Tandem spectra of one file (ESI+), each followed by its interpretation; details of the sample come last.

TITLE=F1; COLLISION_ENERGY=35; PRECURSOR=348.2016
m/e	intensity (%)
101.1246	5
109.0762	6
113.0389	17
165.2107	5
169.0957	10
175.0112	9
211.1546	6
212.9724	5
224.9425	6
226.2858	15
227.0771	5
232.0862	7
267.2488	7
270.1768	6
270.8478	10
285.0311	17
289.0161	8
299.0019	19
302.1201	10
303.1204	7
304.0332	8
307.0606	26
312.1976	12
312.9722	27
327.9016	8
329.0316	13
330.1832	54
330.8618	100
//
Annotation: Formula: undetermined. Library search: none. Elutes at 59.8 min.

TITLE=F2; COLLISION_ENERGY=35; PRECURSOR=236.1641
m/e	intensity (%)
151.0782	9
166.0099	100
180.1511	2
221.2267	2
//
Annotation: Tentative composition C14H22NO2+. This scan alone may not settle the call. Some main peaks are unassigned, so the spectrum may be mixed. The spectrum may be mixed. Elutes at 59.4 min.

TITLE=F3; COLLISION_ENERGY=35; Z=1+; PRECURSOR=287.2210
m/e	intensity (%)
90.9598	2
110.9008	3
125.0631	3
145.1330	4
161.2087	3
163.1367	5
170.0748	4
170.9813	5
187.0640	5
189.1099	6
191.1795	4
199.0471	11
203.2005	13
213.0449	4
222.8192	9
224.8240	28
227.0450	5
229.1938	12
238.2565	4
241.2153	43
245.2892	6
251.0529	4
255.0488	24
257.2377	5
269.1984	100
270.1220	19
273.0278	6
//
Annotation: Tentative composition C16H31O4+. Some main peaks are unassigned, so the spectrum may be mixed. Elutes at 60.7 min.

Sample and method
Instrument: LTQ-FT (Thermo Fisher Scientific)
This injection: a blank or control run
Data set: LC-MS analysis of parsley
